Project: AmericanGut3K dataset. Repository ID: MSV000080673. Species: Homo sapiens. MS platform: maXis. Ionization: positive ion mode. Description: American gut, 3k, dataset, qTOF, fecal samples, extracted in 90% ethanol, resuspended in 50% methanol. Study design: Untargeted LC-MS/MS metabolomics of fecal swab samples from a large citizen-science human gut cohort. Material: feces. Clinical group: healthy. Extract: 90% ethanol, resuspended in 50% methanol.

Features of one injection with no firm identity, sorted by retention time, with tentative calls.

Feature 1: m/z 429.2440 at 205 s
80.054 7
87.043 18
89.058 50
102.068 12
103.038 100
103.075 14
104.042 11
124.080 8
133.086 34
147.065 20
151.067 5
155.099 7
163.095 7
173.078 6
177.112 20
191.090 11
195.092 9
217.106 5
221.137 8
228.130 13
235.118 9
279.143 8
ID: Low-mass fragments fit 133.086 C6H13O3+, 103.038 C4H7O3+, 89.058 C4H9O2+, 87.043 C4H7O2+. Possible markers: 133.086 (polyethylene glycol unit), 89.058 (polyethylene glycol unit).

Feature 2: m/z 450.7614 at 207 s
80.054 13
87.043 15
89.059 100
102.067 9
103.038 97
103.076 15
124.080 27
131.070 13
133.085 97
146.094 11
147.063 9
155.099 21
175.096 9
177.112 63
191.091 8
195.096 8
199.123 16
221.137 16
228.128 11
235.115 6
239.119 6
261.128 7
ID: Low-mass fragments fit 131.070 C6H11O3+, 103.076 C5H11O2+, 103.038 C4H7O3+, 89.059 C4H9O2+, 87.043 C4H7O2+. Possible markers: 89.059 (polyethylene glycol unit).

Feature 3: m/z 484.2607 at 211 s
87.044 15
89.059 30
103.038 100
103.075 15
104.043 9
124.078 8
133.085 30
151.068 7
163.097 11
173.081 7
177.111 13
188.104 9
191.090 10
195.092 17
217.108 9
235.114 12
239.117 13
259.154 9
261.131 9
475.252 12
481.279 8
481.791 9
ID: Low-mass fragments fit 103.038 C4H7O3+, 89.059 C4H9O2+, 87.044 C4H7O2+. Possible markers: 89.059 (polyethylene glycol unit).

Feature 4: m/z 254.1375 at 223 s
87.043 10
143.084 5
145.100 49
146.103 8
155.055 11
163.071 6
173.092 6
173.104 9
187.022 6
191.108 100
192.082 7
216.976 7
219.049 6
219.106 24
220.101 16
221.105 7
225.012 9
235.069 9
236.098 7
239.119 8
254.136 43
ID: Best ion formula, uncertain: C13H20NO4+. A better scan would help confirm this.

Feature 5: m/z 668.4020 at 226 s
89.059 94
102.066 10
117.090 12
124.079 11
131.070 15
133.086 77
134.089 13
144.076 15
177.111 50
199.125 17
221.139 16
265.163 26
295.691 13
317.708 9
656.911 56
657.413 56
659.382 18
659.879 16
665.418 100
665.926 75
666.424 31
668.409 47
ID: Low-mass fragments fit 133.086 C6H13O3+, 131.070 C6H11O3+, 89.059 C4H9O2+. Possible markers: 133.086 (polyethylene glycol unit), 89.059 (polyethylene glycol unit).

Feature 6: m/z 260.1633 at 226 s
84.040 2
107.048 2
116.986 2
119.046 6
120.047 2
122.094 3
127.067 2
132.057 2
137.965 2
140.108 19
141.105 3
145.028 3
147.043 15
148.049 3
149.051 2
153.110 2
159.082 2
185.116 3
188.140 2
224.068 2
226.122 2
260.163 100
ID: Best ion formula, uncertain: C16H22NO2+. A better scan would help confirm this.

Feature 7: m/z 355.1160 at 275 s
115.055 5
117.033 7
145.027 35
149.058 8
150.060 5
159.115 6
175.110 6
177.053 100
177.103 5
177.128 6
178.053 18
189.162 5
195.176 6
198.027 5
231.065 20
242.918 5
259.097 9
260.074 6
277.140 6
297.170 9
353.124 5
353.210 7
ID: C20H19O6+; most likely C20H18O6 as [M+H]+. No structure assigned. A better scan would help confirm this. Estimated probability 0.81.
Structure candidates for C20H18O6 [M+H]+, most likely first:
  0.17 COc1cc(C=CC(=O)CC(=O)C=Cc2ccc(O)c(O)c2)ccc1O
  0.03 COc1cc(C=CC(=O)OCC(=O)C=Cc2ccc(O)cc2)ccc1O
  0.03 COc1ccc(C=CC(=O)CC(=O)C=Cc2cc(O)cc(O)c2)cc1O
  0.77 something else
Assigned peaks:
  117.033 C8H5O+
  145.027 C9H5O2+
  149.058 C9H9O2+
  175.110 C12H15O+ (loss of C8H4O5)
  177.053 C10H9O3+ (loss of C10H10O3)
  231.065 C13H11O4+ (loss of C7H8O2)

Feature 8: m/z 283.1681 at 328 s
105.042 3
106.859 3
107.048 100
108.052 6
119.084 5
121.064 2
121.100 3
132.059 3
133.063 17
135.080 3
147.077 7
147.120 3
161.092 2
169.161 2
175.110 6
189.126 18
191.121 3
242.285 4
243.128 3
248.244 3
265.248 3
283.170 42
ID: Tentative formulas, best first: C19H23O2+, score 0.55. Top candidate: [M+H]+ of C19H22O2. Under C19H23O2+: assigned ions: 189.126 C13H17O+, 175.110 C12H15O+, 119.084 C9H11+, 107.048 C7H7O+.

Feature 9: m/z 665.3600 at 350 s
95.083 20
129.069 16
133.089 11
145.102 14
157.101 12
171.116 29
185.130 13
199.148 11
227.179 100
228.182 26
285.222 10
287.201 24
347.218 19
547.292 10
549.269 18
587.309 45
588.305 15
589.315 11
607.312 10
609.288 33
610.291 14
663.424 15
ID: Neutral losses: C6H6 to 587.309. Low-mass fragments fit 171.116 C13H15+, 157.101 C12H13+, 129.069 C10H9+.

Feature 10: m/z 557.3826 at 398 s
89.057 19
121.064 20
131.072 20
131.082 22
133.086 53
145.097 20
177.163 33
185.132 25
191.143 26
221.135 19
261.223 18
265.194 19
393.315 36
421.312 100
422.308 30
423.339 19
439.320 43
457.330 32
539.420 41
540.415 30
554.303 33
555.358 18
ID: Best ion formula, uncertain: C34H53O6+.

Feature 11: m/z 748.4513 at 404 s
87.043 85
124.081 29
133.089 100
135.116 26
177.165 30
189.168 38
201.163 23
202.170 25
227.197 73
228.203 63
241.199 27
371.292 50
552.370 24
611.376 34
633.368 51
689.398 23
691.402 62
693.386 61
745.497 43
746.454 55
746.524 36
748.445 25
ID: Low-mass fragments fit 135.116 C10H15+, 87.043 C4H7O2+.

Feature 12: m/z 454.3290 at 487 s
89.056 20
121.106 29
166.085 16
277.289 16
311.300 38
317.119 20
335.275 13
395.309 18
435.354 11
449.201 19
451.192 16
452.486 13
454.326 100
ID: Best ion formula, uncertain: C27H45NNaO3+. This ion alone may not settle the call.

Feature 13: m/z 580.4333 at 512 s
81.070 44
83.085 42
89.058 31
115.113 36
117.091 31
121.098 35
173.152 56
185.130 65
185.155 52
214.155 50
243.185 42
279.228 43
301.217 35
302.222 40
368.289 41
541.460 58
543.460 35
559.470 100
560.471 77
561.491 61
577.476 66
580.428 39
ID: Best ion formula, uncertain: C30H63NO7P+.

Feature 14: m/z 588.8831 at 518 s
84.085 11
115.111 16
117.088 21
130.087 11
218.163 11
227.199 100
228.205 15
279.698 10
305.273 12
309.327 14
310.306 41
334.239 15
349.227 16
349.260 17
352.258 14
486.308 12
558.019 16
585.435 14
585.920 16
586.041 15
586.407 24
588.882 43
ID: Low-mass fragments fit 115.111 C7H15O+.
